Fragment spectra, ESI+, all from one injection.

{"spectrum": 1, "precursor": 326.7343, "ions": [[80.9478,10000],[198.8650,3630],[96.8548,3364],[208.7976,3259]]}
Reads as inorganic or metal-containing ion. Elutes at 8.4 min. Collision energy 50.

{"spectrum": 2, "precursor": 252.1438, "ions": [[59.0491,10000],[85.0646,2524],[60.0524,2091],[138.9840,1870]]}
Best ion formula, uncertain: C10H22NO6+. The spectrum may be mixed. Elutes at 0.9 min. Collision energy 50.
Peak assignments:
59.0491: C3H7O+
85.0646: C5H9O+

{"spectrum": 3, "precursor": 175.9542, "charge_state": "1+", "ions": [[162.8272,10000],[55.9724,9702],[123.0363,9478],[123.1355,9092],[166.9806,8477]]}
Reads as inorganic or metal-containing ion. Elutes at 4.6 min. Collision energy 50.

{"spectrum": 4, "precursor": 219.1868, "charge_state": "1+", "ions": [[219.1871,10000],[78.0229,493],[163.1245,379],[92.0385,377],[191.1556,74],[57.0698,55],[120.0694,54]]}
Likely Tributylphosphine oxide, CCCCP(=O)(CCCC)CCCC (C12H27OP, [M+H]+). Elutes at 0.8 min. Collision energy 50.
Peak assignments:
163.1245: C8H20OP+ (piece *P(=O)(CCCC)CCCC)
191.1556: C10H24OP+ (C2H4 lost)
219.1871: C12H28OP+ precursor
Chance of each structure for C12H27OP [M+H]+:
Tributylphosphine oxide, CCCCP(=O)(CCCC)CCCC: 0.75
1-[butyl(methyl)phosphoryl]heptane, CCCCCCCP(C)(=O)CCCC: 0.04
not listed: 0.21

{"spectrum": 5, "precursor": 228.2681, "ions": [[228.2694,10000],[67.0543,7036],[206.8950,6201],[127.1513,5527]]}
Best ion formula, uncertain: C15H34N+. The spectrum may be mixed. Elutes at 8.1 min. Collision energy 50.

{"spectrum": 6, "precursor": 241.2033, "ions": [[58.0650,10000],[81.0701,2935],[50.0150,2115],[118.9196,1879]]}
Reads as multiply charged ion. This ion alone may not settle the call. Elutes at 1.8 min. Collision energy 50.

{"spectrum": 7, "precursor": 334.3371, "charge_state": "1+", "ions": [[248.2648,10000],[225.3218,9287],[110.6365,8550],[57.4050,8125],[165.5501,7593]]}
Best ion formula, uncertain: C23H42N+. What was isolated is the M+2 isotope of that ion. Elutes at 1.4 min. Collision energy 50.

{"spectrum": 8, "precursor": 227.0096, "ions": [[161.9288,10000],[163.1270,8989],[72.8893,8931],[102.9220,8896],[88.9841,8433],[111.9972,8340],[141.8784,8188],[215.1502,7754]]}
Reads as inorganic or metal-containing ion. The spectrum may be mixed. Elutes at 14.5 min. Collision energy 50.

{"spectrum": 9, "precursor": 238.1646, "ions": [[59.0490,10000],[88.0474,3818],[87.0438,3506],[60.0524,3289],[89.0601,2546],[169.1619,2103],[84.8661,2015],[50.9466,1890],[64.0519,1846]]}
Best ion formula, uncertain: C10H24NO5+. The spectrum may be mixed. Elutes at 0.9 min. Collision energy 50.
Peak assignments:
59.0490: C3H7O+
87.0438: C4H7O2+
89.0601: C4H9O2+

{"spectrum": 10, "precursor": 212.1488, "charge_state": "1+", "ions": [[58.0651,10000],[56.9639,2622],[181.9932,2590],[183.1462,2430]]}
Best ion formula, uncertain: C8H22NO5+. This scan alone may not settle the call. Elutes at 1.5 min. Collision energy 50.
Peak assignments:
58.0651: C3H8N+

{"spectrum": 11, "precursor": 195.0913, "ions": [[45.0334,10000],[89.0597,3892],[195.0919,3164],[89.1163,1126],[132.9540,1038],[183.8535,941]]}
No confident formula. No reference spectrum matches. The spectrum may be mixed. Elutes at 3.9 min. Collision energy 50.

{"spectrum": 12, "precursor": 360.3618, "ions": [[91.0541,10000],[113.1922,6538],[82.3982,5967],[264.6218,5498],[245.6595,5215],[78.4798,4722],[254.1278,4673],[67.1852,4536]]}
Best ion formula, uncertain: C25H46N+. This scan alone may not settle the call. Much of the strong signal is not assigned to this ion. Elutes at 8.9 min. Collision energy 50.

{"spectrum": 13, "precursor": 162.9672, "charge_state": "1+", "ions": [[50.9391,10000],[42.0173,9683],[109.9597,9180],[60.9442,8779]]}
Reads as inorganic or metal-containing ion. Elutes at 12.9 min. Collision energy 50.

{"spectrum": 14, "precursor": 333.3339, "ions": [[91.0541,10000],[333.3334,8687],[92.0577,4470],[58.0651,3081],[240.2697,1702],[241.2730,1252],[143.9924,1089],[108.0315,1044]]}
Likely Benzyl-dimethyl-tetradecylammonium, CCCCCCCCCCCCCC[N+](C)(C)Cc1ccccc1 or a close isomer (C23H42N, [M]+). Class: Benzene and substituted derivatives. What was isolated is the M+1 isotope of that ion. Elutes at 15.4 min. Collision energy 50.

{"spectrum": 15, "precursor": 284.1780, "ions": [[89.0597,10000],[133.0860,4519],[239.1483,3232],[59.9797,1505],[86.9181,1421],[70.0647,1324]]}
No confident formula. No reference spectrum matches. The spectrum may be mixed. Elutes at 1.4 min. Collision energy 50.

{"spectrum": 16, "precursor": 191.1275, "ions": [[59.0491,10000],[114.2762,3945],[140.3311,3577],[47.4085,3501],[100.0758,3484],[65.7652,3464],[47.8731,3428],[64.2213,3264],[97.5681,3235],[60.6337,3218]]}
Ion formula C9H19O4+; adduct and structure open. This ion alone may not settle the call. Much of the strong signal is not assigned to this ion. Elutes at 0.9 min. Collision energy 50.

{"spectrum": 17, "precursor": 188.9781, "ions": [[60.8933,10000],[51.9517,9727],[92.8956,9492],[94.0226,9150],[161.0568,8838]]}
Reads as inorganic or metal-containing ion. Elutes at 15.3 min. Collision energy 50.

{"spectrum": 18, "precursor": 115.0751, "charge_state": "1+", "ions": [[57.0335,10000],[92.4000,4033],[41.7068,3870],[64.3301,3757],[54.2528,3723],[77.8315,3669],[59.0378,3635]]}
Ion formula C6H11O2+; adduct and structure open. Possibly formed in the source. Much of the strong signal is not assigned to this ion. Elutes at 0.9 min. Collision energy 50.

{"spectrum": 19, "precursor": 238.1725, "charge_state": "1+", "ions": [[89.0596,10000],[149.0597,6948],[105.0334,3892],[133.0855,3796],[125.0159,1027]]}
Ion formula C11H25O5+; adduct and structure open. What was isolated is the M+1 isotope of that ion. The spectrum may be mixed. Elutes at 0.9 min. Collision energy 50.

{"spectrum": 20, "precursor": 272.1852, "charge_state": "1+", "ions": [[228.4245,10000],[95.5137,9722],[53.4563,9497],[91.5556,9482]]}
Best ion formula, uncertain: C14H26NO4+. This ion alone may not settle the call. Much of the strong signal is not assigned to this ion. Elutes at 0.9 min. Collision energy 50.

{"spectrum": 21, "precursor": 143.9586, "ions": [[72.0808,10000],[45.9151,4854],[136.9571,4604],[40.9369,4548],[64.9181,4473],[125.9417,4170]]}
Reads as inorganic or metal-containing ion. The spectrum may be mixed. Elutes at 13.6 min. Collision energy 50.

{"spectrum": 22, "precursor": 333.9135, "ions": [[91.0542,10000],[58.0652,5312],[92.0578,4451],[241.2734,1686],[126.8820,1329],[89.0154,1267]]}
No confident formula. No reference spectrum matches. The spectrum may be mixed. Elutes at 5.9 min. Collision energy 50.

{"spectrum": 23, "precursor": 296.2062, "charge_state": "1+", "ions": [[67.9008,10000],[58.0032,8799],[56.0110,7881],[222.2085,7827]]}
Best ion formula, uncertain: C13H30NO6+. Possibly formed in the source. Much of the strong signal is not assigned to this ion. The spectrum may be mixed. Elutes at 1.4 min. Collision energy 50.

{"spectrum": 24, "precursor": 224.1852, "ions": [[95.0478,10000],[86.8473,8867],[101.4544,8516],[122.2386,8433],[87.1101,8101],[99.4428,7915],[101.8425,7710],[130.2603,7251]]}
Ion formula C10H26NO4+; adduct and structure open. This ion alone may not settle the call. Much of the strong signal is not assigned to this ion. The spectrum may be mixed. Elutes at 0.9 min. Collision energy 50.

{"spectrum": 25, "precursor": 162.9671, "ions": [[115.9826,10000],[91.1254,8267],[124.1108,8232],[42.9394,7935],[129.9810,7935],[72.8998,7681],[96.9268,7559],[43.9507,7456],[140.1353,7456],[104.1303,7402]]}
Reads as inorganic or metal-containing ion. Elutes at 6.4 min. Collision energy 50.

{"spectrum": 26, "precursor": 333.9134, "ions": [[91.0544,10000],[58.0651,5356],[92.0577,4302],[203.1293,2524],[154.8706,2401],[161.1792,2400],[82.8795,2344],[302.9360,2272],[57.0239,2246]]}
No confident formula. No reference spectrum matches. Elutes at 15.4 min. Collision energy 50.

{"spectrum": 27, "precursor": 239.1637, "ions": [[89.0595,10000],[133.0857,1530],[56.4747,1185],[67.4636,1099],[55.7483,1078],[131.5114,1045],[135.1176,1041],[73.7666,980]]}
Ion formula C14H23O3+; adduct and structure open. The spectrum may be mixed. Elutes at 0.8 min. Collision energy 50.
Peak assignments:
135.1176: C10H15+

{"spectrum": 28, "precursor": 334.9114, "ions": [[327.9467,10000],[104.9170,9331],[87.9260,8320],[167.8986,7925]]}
Reads as inorganic or metal-containing ion. Elutes at 13.2 min. Collision energy 50.

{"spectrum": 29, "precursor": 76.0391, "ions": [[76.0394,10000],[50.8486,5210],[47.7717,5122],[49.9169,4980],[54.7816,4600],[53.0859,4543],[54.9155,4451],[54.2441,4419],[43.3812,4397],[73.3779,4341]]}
Best ion formula, uncertain: C2H6NO2+. Much of the strong signal is not assigned to this ion. Elutes at 14.3 min. Collision energy 50.

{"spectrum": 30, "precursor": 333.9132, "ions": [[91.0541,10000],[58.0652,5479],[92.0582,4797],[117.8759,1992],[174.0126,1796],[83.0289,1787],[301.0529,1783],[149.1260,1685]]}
No confident formula. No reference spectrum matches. The spectrum may be mixed. Elutes at 8.9 min. Collision energy 50.

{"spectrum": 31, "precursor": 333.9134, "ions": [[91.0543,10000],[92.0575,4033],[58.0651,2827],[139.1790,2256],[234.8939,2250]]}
No confident formula. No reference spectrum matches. The spectrum may be mixed. Elutes at 13.9 min. Collision energy 50.

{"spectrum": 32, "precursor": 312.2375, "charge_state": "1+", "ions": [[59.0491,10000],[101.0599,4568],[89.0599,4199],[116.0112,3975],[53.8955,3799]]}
Best ion formula, uncertain: C14H34NO6+. This ion alone may not settle the call. Elutes at 0.9 min. Collision energy 50.
Peak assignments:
59.0491: C3H7O+
89.0599: C4H9O2+
101.0599: C5H9O2+

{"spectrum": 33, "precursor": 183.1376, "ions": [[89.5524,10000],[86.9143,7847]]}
Ion formula C11H19O2+; adduct and structure open. This ion alone may not settle the call. Much of the strong signal is not assigned to this ion. The spectrum may be mixed. Elutes at 0.9 min. Collision energy 50.

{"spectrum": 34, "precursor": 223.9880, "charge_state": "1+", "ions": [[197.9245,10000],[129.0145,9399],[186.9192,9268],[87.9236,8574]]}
Reads as inorganic or metal-containing ion. Elutes at 4.3 min. Collision energy 50.

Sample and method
Acquired on: Thermo Orbitrap Exploris 240
Run type: blank
Project: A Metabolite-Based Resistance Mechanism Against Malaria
